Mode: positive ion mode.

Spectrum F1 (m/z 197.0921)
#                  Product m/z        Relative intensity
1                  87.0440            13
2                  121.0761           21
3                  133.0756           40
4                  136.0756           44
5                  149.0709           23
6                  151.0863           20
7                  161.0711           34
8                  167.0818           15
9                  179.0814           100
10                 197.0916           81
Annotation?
Best ion formula, uncertain: C9H13N2O3+. This spectrum alone may not be enough to confirm it. Estimated probability 0.83. It comes off at 2.9 min.
Peak assignments: 197.0916 precursor | 179.0814 C9H11N2O2+ (H2O lost) | 167.0818 C8H11N2O2+ (CH2O lost) | 161.0711 C9H9N2O+ (2 H2O lost) | 151.0863 C8H11N2O+ (CH2O2 lost) | 149.0709 C8H9N2O+ (CH4O2 lost) | 136.0756 C8H10NO+ (CH3NO2 lost) | 133.0756 C8H9N2+ (CH2O2 + H2O lost) | 121.0761 C7H9N2+ (C2H4O3 lost) | 87.0440 C4H7O2+

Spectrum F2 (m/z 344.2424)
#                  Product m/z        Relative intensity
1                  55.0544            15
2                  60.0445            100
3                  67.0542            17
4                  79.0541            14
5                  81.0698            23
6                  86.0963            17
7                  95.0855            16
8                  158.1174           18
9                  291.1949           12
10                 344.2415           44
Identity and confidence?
Best ion formula, uncertain: C18H34NO5+. Estimated probability 0.78. It comes off at 4.7 min.
Peak assignments: 344.2415 precursor | 291.1949 C18H27O3+ (2 H2O + NH3 lost) | 158.1174 C8H16NO2+ | 95.0855 C7H11+ | 86.0963 C5H12N+ | 81.0698 C6H9+ | 79.0541 C6H7+ | 67.0542 C5H7+ | 60.0445 C2H6NO+ | 55.0544 C4H7+

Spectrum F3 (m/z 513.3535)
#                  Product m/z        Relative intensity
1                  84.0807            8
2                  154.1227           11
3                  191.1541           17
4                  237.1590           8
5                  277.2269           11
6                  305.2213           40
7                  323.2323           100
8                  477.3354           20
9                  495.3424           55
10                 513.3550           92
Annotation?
Ranked ion formulas (unconfirmed): C27H49N2O7+ (score 0.72, explains 87%). Top candidate: [M+H]+ of C27H48N2O7. If C27H49N2O7+: main product ions: 495.3424 C27H47N2O6+, 323.2323 C18H31N2O3+, 305.2213 C18H29N2O2+, 277.2269 C17H29N2O+, 237.1590 C13H21N2O2+, 191.1541 C12H19N2+, 154.1227 C9H16NO+, 84.0807 C5H10N+. Losses from the precursor: H2O to 495.3424. It comes off at 4.9 min.

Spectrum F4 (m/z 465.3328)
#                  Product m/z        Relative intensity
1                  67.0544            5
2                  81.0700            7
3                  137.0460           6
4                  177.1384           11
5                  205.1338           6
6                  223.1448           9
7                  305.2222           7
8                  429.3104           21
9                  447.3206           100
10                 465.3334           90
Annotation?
Ranked ion formulas (unconfirmed): C26H45N2O5+ (score 0.59, explains 83%). Top candidate: [M+H]+ of C26H44N2O5. If C26H45N2O5+: main product ions: 447.3206 C26H43N2O4+, 429.3104 C26H41N2O3+, 305.2222 C18H29N2O2+, 223.1448 C12H19N2O2+, 205.1338 C12H17N2O+, 177.1384 C11H17N2+, 81.0700 C6H9+, 67.0544 C5H7+. It comes off at 5.2 min.

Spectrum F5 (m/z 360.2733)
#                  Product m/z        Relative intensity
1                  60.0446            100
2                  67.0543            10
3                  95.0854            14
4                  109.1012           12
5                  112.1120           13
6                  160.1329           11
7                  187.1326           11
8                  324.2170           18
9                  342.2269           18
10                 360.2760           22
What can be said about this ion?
Likely formula C19H37NO5 ([M+H]+, ion C19H38NO5+). Estimated probability 0.76. It comes off at 5.3 min.
Peak assignments: 360.2760 precursor | 187.1326 C10H19O3+ | 160.1329 C8H18NO2+ | 112.1120 C7H14N+ | 109.1012 C8H13+ | 95.0854 C7H11+ | 67.0543 C5H7+ | 60.0446 C2H6NO+

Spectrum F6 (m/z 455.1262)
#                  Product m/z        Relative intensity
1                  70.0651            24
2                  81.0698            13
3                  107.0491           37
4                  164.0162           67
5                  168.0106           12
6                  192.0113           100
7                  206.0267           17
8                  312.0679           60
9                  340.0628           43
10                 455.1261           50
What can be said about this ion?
Likely formula C23H22N2O6S ([M+H]+, ion C23H23N2O6S+). Class: Carboxylic acids and derivatives. Estimated probability 0.78. It comes off at 5.5 min.
Peak assignments: 455.1261 precursor | 340.0628 C18H14NO4S+ | 312.0679 C17H14NO3S+ | 206.0267 C10H8NO2S+ | 192.0113 C9H6NO2S+ | 168.0106 C7H6NO2S+ | 164.0162 C8H6NOS+ | 107.0491 C7H7O+ | 81.0698 C6H9+ | 70.0651 C4H8N+

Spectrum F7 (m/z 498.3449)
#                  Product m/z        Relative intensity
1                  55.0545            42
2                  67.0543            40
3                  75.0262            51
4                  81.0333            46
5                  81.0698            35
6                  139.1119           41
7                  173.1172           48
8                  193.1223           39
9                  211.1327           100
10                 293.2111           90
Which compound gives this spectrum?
Low-mass fragments fit 173.1172 C9H17O3+, 139.1119 C9H15O+, 81.0698 C6H9+, 81.0333 C5H5O+, 67.0543 C5H7+, 55.0545 C4H7+. It comes off at 5.9 min.

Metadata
Organism or sample type: Mus musculus
MS platform: Q Exactive
Preparation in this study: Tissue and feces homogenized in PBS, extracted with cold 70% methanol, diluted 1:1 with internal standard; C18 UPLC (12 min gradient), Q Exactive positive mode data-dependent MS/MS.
Sample: genotype: Baat knockout; material: feces; extract: 70% methanol
Dataset: BAAT knockout mouse metabolome
Repository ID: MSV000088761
